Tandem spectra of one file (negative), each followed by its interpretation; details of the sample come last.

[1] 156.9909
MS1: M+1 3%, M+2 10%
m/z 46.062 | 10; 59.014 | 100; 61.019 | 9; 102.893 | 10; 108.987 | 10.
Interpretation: Losses from the precursor: CH4S to 108.987, H3PO4 to 59.014. Observed at 4.6 min. Energy setting: 77.

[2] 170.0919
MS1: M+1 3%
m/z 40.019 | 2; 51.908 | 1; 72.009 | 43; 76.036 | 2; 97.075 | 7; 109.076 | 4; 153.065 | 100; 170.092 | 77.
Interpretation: Losses from the precursor: NH3 to 153.065. Observed at 4.5 min. Energy setting: 77.

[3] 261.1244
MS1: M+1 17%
m/z 113.072 | 100 C5H9N2O-; 120.887 | 43; 147.045 | 40 C9H7O2-; 212.888 | 31; 261.123 | 55 C14H17N2O3- precursor.
Interpretation: Ion formula probably C14H17N2O3-. Observed at 4.6 min. Energy setting: 77.

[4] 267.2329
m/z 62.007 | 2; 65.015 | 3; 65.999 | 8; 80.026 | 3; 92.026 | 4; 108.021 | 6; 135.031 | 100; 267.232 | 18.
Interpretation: Ion formula probably C17H31O2-. Much of the strong signal is not assigned to this ion. The spectrum may be mixed. Observed at 4.5 min. Energy setting: 77.

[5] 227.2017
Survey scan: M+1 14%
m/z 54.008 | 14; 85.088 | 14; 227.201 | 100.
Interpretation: Ion formula C14H27O2-; adduct and structure open. A better scan would help confirm this. Observed at 4.6 min. Energy setting: 77.

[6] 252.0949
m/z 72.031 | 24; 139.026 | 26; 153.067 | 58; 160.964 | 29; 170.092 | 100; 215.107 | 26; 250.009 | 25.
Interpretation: Losses from the precursor: C6H12O6 to 72.031. Observed at 4.6 min. Energy setting: 77.

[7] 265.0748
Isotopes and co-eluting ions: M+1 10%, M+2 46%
m/z 59.014 | 100 C2H3O2-; 79.957 | 8; 86.046 | 8; 96.961 | 21 HO4S-; 145.961 | 8; 258.734 | 9.
Interpretation: Likely formula C10H18O6S ([M-H]-, ion C10H17O6S-). A better scan would help confirm this. Observed at 4.5 min. Energy setting: 77.

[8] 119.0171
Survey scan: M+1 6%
m/z 59.967 | 11; 60.975 | 8 CHOS-; 76.970 | 69 CHO2S-; 101.007 | 8 C4H5OS-; 113.097 | 7; 115.086 | 6; 119.017 | 100 C4H7O2S- precursor.
Interpretation: Ion formula probably C4H7O2S-. Class: Sulfonyls. Observed at 4.7 min. Energy setting: 77.

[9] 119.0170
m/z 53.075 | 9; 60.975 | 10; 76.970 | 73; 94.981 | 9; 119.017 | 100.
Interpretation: Likely inorganic or metal-containing ion. Observed at 4.6 min. Energy setting: 77.

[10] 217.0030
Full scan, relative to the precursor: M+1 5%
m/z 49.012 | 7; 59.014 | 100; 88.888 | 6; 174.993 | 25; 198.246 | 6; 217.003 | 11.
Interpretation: Formula candidates: C4H11O6P2- (score 0.16, explains 66%). Losses from the precursor: C2H2O to 174.993. Observed at 4.7 min. Energy setting: 77.

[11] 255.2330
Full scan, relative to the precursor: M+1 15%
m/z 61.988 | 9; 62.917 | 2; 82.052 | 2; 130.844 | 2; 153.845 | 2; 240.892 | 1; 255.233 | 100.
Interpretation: Ion formula probably C16H31O2-. Observed at 4.6 min. Energy setting: 77.

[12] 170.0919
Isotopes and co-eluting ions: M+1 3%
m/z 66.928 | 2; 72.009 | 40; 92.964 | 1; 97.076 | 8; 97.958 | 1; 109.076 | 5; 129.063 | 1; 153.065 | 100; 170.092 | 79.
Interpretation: Losses from the precursor: NH3 to 153.065. Observed at 4.6 min. Energy setting: 77.

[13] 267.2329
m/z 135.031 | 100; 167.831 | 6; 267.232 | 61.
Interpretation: Ion formula C17H31O2-; adduct and structure open. A better scan would help confirm this. Much of the strong signal is not assigned to this ion. The spectrum may be mixed. Observed at 4.6 min. Energy setting: 77.

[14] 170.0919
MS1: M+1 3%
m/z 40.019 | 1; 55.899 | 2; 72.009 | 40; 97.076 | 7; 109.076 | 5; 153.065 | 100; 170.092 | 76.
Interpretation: Losses from the precursor: NH3 to 153.065. Observed at 4.6 min. Energy setting: 77.

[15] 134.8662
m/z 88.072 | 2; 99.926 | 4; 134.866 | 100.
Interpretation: Likely inorganic or metal-containing ion. A better scan would help confirm this. Observed at 4.5 min. Energy setting: 77.

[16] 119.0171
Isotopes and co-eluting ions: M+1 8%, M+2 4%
m/z 43.924 | 7; 60.975 | 15 CHOS-; 74.927 | 8; 76.970 | 73 CHO2S-; 101.007 | 9 C4H5OS-; 119.017 | 100 C4H7O2S- precursor.
Interpretation: Ion formula probably C4H7O2S-. Observed at 4.5 min. Energy setting: 77.

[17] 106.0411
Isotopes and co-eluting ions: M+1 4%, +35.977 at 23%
m/z 41.015 | 49; 46.954 | 24; 65.015 | 27 C3HN2-; 106.041 | 100 C5H4N3- precursor.
Interpretation: Likely formula C5H5N3 ([M-H]-, ion C5H4N3-). Observed at 4.6 min. Energy setting: 77.

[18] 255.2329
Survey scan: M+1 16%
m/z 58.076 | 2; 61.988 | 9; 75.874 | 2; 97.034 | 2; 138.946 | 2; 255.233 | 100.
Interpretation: Ion formula C16H31O2-; adduct and structure open. Observed at 4.6 min. Energy setting: 77.

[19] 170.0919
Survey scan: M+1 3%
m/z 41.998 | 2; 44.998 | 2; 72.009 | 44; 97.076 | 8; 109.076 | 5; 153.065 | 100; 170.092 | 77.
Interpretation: Losses from the precursor: NH3 to 153.065. Observed at 4.7 min. Energy setting: 77.

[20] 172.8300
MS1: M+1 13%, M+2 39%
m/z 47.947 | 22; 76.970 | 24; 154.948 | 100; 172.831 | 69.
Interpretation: Likely inorganic or metal-containing ion. A better scan would help confirm this. Observed at 4.6 min. Energy setting: 77.

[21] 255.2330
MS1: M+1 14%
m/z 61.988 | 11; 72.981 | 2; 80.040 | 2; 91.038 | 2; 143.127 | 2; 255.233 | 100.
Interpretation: Ion formula probably C16H31O2-. Observed at 4.7 min. Energy setting: 77.

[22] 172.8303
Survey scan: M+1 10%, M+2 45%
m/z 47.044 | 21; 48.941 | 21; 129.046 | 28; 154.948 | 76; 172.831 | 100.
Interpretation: Likely inorganic or metal-containing ion. A better scan would help confirm this. Observed at 4.6 min. Energy setting: 77.

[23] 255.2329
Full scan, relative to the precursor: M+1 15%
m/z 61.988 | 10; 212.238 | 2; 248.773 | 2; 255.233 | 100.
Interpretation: Ion formula C16H31O2-; adduct and structure open. Observed at 4.5 min. Energy setting: 77.

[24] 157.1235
m/z 49.960 | 12; 59.014 | 100 C2H3O2-; 59.018 | 15; 62.957 | 12; 127.976 | 12; 157.124 | 48 C9H17O2- precursor.
Interpretation: Likely formula C9H18O2 ([M-H]-, ion C9H17O2-). The spectrum may be mixed. Observed at 4.5 min. Energy setting: 77.
Possible structures for C9H18O2 [M-H]- (probability): Heptyl acetate, CCCCCCCOC(C)=O: 0.28; other: 0.72

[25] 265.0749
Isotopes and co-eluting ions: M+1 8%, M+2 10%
m/z 59.014 | 100 C2H3O2-; 79.957 | 7; 96.960 | 14 HO4S-.
Interpretation: Ion formula C10H17O6S-; adduct and structure open. A better scan would help confirm this. Observed at 4.6 min. Energy setting: 77.

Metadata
Acquired on: Thermo Orbitrap Exploris 240
Sample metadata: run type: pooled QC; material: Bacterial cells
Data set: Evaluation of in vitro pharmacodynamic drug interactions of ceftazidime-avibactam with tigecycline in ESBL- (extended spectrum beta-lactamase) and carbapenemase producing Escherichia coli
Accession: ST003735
